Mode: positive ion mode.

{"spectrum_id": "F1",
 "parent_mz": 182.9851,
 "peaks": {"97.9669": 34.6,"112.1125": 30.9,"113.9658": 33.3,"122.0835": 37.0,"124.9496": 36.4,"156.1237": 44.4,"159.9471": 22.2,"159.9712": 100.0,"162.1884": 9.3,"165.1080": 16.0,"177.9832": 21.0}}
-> Likely inorganic or metal-containing ion. This scan alone may not settle the call. Estimated probability 0.76. RT 165 s.

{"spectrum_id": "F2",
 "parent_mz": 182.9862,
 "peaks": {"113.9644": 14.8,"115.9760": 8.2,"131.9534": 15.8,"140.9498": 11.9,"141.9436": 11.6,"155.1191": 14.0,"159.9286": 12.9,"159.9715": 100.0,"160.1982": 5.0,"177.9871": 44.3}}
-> Likely inorganic or metal-containing ion. This scan alone may not settle the call. Estimated probability 0.72. RT 165 s.

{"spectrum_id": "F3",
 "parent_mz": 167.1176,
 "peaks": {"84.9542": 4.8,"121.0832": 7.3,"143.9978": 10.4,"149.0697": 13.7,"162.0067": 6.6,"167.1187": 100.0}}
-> Tentative composition C9H15N2O+. RT 165 s.

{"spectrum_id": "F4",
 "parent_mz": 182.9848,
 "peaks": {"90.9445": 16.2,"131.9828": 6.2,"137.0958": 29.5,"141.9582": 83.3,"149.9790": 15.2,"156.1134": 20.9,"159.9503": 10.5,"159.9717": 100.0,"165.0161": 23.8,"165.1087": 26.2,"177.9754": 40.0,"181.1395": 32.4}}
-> Likely inorganic or metal-containing ion. This scan alone may not settle the call. Estimated probability 0.73. RT 170 s.

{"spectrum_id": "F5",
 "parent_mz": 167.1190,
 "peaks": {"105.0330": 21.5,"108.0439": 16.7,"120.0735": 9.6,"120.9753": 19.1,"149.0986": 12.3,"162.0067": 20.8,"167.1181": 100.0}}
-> Ion formula C9H15N2O+; adduct and structure open. This scan alone may not settle the call. RT 178 s.

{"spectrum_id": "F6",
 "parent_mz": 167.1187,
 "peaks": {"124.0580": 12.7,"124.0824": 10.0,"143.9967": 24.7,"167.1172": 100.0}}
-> Ion formula C9H15N2O+; adduct and structure open. This scan alone may not settle the call. RT 179 s.

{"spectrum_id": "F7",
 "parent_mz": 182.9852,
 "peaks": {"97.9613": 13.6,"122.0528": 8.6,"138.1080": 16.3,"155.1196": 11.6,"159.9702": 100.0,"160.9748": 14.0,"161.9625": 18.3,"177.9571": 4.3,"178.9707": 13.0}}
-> Likely inorganic or metal-containing ion. This scan alone may not settle the call. Estimated probability 0.73. RT 182 s.

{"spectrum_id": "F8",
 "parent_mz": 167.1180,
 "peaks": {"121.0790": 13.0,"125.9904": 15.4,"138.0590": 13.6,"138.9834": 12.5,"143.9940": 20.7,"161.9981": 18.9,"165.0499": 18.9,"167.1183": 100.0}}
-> Ion formula C9H15N2O+; adduct and structure open. This scan alone may not settle the call. RT 188 s.

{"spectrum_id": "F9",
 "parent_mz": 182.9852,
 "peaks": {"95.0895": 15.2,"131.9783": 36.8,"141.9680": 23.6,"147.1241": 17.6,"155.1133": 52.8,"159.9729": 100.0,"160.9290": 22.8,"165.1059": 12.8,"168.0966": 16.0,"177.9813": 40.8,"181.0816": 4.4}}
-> Likely inorganic or metal-containing ion. This scan alone may not settle the call. Estimated probability 0.74. RT 194 s.

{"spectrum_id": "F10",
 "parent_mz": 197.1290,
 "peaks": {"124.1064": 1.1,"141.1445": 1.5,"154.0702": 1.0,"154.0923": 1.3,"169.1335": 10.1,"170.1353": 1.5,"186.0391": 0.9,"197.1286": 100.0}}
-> C10H17N2O2+; most likely C10H16N2O2 as [M+H]+. No structure assigned. This scan alone may not settle the call. Estimated probability 0.71. RT 198 s.
Assigned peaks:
169.1335 C9H17N2O+ loss of CO
197.1286 C10H17N2O2+ (precursor)
Chance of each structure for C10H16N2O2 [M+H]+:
CCCC1NC(=O)C2CCCN2C1=O: 8%
1-cyclopropyl-3-propan-2-ylpiperazine-2,5-dione, CC(C)C1NC(=O)CN(C2CC2)C1=O: 3%
3-ethyl-1-(2-methylcyclopropyl)piperazine-2,5-dione, CCC1NC(=O)CN(C2CC2C)C1=O: 3%
not listed: 86%

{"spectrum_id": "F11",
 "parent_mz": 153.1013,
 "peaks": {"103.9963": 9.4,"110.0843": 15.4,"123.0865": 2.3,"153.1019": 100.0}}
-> Tentative composition C8H13N2O+. Estimated probability 0.51. RT 220 s.

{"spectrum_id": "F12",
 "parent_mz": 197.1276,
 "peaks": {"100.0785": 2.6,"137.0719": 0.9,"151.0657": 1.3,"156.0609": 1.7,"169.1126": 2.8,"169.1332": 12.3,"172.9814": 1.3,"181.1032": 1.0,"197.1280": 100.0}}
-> Tentative composition C10H17N2O2+. Estimated probability 0.73. RT 242 s.
Assigned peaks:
137.0719 C7H9N2O+ loss of C3H8O
169.1332 C9H17N2O+ loss of CO
197.1280 C10H17N2O2+ (precursor)

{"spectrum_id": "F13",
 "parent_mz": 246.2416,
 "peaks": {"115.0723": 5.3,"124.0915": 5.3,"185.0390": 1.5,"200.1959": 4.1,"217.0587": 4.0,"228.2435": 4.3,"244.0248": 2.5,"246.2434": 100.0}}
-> Ion formula C14H32NO2+; adduct and structure open. This scan alone may not settle the call. RT 243 s.

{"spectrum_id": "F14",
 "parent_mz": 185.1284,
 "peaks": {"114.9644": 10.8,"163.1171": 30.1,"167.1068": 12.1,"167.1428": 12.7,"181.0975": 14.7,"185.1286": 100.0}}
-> Tentative composition C9H17N2O2+. RT 252 s.

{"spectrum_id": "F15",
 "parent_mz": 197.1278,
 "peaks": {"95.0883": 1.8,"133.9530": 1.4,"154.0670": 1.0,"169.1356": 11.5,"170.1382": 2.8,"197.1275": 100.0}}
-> Tentative composition C10H17N2O2+. RT 273 s.

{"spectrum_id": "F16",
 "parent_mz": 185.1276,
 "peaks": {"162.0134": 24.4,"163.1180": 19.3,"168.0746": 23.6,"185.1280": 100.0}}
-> Tentative composition C9H17N2O2+. RT 274 s.

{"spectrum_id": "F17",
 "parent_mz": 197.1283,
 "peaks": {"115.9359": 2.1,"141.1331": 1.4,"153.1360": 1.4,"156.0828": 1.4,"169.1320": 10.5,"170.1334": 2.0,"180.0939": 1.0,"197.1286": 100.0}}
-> Tentative composition C10H17N2O2+. Estimated probability 0.52. RT 299 s.
Assigned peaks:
169.1320 C9H17N2O+ loss of CO
197.1286 C10H17N2O2+ (precursor)

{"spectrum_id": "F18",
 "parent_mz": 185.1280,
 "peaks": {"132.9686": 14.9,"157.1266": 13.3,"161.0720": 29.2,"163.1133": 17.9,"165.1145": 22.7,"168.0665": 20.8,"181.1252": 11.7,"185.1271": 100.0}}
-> Tentative composition C9H17N2O2+. This scan alone may not settle the call. RT 302 s.

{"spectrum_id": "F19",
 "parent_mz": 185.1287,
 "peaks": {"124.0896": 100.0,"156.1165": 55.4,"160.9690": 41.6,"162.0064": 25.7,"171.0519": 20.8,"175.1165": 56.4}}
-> Tentative composition C9H17N2O2+. This scan alone may not settle the call. RT 307 s.

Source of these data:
Mass spectrometer: maXis
Sample: run type: blank
Title: Staphylococcus healthy skin isolates
